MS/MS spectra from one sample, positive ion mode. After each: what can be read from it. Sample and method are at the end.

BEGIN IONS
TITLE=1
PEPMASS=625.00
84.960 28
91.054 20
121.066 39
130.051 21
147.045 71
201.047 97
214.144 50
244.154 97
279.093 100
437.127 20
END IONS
Likely inorganic or metal-containing ion. This scan alone may not settle the call. (p = 0.78). Observed at 0.6 min.

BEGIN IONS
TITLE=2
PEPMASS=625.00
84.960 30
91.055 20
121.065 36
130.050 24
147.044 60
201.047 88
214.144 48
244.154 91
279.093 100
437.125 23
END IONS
Likely inorganic or metal-containing ion. This scan alone may not settle the call. (p = 0.78). Observed at 0.6 min.

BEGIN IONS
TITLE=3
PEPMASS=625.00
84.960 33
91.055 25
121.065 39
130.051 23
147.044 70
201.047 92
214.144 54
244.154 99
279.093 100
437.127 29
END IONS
Likely inorganic or metal-containing ion. This scan alone may not settle the call. (p = 0.78). Observed at 0.6 min.

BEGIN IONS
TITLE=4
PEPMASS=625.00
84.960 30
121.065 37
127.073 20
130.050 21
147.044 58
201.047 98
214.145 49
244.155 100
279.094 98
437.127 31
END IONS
Likely inorganic or metal-containing ion. This scan alone may not settle the call. (p = 0.78). Observed at 0.6 min.

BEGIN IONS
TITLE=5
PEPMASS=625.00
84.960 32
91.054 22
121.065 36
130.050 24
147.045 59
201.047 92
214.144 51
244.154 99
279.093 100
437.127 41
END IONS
Likely inorganic or metal-containing ion. This scan alone may not settle the call. (p = 0.78). Observed at 0.6 min.

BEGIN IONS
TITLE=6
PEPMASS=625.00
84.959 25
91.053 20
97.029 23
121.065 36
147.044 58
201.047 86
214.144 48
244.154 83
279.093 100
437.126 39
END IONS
Likely inorganic or metal-containing ion. This scan alone may not settle the call. (p = 0.78). Observed at 0.6 min.

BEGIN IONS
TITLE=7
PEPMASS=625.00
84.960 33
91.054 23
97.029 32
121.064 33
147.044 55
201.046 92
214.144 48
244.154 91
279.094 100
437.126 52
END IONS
Likely inorganic or metal-containing ion. This scan alone may not settle the call. (p = 0.78). Observed at 0.7 min.

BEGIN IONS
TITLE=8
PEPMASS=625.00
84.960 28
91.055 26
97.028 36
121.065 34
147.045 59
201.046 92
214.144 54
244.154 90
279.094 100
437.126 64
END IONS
Likely inorganic or metal-containing ion. This scan alone may not settle the call. (p = 0.78). Observed at 0.7 min.

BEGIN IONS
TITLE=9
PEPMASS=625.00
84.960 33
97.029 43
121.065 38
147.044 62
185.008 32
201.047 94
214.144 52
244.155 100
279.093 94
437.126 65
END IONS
Likely inorganic or metal-containing ion. This scan alone may not settle the call. (p = 0.78). Observed at 0.7 min.

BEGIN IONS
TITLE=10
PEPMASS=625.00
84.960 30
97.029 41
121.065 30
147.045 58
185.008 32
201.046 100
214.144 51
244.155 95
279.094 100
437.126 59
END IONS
Likely inorganic or metal-containing ion. This scan alone may not settle the call. (p = 0.78). Observed at 0.7 min.

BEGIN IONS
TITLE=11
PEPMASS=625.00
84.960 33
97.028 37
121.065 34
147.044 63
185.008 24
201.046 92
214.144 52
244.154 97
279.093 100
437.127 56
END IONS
Likely inorganic or metal-containing ion. This scan alone may not settle the call. (p = 0.78). Observed at 0.7 min.

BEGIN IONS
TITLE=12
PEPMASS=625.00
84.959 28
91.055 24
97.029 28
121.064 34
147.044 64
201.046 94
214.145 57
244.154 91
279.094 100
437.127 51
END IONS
Likely inorganic or metal-containing ion. This scan alone may not settle the call. (p = 0.78). Observed at 0.7 min.

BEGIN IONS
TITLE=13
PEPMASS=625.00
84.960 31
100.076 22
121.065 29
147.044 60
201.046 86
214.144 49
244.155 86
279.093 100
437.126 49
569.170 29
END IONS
Likely inorganic or metal-containing ion. This scan alone may not settle the call. (p = 0.78). Observed at 0.7 min.

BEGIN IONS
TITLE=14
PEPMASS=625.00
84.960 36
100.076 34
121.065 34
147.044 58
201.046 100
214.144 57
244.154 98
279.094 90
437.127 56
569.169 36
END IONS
Likely inorganic or metal-containing ion. This scan alone may not settle the call. (p = 0.78). Observed at 0.7 min.

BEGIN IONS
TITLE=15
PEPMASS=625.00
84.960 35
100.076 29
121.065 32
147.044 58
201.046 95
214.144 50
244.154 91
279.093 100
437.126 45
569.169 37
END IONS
Likely inorganic or metal-containing ion. This scan alone may not settle the call. (p = 0.78). Observed at 0.7 min.

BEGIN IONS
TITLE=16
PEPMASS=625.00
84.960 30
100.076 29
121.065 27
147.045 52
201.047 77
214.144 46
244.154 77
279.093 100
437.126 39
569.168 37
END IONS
Likely inorganic or metal-containing ion. This scan alone may not settle the call. (p = 0.78). Observed at 0.7 min.

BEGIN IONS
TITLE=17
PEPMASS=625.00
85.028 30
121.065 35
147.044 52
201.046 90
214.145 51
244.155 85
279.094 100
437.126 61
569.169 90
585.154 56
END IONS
Likely inorganic or metal-containing ion. This scan alone may not settle the call. (p = 0.78). Observed at 0.7 min.

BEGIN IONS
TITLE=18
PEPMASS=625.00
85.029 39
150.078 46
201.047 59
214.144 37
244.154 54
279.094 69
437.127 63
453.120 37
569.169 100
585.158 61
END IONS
Likely inorganic or metal-containing ion. This scan alone may not settle the call. (p = 0.78). Observed at 0.7 min.

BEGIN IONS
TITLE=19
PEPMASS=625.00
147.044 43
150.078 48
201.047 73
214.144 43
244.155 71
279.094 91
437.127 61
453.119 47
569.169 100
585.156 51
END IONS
Likely inorganic or metal-containing ion. This scan alone may not settle the call. (p = 0.78). Observed at 0.7 min.

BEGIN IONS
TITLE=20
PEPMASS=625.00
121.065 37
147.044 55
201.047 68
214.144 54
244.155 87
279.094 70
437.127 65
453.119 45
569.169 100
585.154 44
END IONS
Likely inorganic or metal-containing ion. This scan alone may not settle the call. (p = 0.78). Observed at 0.7 min.

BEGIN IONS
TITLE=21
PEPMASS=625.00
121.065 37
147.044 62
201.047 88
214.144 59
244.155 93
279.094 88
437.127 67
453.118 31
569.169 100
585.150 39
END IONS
Likely inorganic or metal-containing ion. This scan alone may not settle the call. (p = 0.78). Observed at 0.7 min.

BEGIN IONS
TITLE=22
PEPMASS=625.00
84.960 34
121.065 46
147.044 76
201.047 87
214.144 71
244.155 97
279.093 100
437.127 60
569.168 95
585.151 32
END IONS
Likely inorganic or metal-containing ion. This scan alone may not settle the call. (p = 0.78). Observed at 0.7 min.

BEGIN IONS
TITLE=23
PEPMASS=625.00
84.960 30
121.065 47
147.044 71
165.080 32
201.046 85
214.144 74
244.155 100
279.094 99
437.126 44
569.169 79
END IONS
Likely inorganic or metal-containing ion. This scan alone may not settle the call. (p = 0.78). Observed at 0.7 min.

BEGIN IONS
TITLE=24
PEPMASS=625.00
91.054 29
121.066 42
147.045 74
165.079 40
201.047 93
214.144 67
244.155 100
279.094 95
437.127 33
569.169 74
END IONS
Likely inorganic or metal-containing ion. This scan alone may not settle the call. (p = 0.78). Observed at 0.7 min.

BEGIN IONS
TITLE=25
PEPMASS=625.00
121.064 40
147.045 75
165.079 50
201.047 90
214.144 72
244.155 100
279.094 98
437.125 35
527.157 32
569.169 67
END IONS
Likely inorganic or metal-containing ion. This scan alone may not settle the call. (p = 0.78). Observed at 0.7 min.

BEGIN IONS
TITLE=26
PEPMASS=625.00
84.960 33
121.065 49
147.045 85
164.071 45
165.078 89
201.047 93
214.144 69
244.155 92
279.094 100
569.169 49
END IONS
Likely inorganic or metal-containing ion. This scan alone may not settle the call. (p = 0.78). Observed at 0.7 min.

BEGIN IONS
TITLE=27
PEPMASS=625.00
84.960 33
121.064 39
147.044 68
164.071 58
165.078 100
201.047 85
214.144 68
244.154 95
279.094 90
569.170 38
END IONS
Likely inorganic or metal-containing ion. This scan alone may not settle the call. (p = 0.78). Observed at 0.7 min.

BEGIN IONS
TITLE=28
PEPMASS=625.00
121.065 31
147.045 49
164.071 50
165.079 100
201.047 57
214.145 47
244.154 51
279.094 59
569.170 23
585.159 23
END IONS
Likely inorganic or metal-containing ion. This scan alone may not settle the call. (p = 0.78). Observed at 0.8 min.

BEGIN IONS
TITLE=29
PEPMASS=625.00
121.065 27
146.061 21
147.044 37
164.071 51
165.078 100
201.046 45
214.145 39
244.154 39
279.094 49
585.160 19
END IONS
Likely inorganic or metal-containing ion. This scan alone may not settle the call. (p = 0.78). Observed at 0.8 min.

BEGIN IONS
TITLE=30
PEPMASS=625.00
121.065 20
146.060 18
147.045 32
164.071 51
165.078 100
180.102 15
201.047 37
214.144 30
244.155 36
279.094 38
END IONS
Likely inorganic or metal-containing ion. This scan alone may not settle the call. (p = 0.78). Observed at 0.8 min.

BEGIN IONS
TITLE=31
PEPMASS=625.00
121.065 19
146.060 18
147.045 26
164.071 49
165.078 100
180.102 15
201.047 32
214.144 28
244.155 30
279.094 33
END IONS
Likely inorganic or metal-containing ion. This scan alone may not settle the call. (p = 0.78). Observed at 0.8 min.

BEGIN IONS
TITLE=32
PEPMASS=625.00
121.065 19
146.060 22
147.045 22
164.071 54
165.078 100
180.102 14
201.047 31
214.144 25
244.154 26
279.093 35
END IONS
Likely inorganic or metal-containing ion. This scan alone may not settle the call. (p = 0.78). Observed at 0.8 min.

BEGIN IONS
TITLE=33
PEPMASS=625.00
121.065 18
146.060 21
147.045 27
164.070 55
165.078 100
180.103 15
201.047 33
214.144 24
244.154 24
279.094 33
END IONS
Likely inorganic or metal-containing ion. This scan alone may not settle the call. (p = 0.78). Observed at 0.8 min.

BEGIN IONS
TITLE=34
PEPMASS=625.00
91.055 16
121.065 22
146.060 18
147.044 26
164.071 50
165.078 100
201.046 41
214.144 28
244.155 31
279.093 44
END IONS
Likely inorganic or metal-containing ion. This scan alone may not settle the call. (p = 0.78). Observed at 0.8 min.

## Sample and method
Source given for the study: cover crops
Study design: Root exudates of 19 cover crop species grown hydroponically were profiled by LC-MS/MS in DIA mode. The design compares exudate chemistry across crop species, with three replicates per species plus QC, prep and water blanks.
Setting: hydroponic
Material: root exudate
Method: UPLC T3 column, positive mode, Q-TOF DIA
Data set: CoverCrop RootExudates LCMS/MS DIA
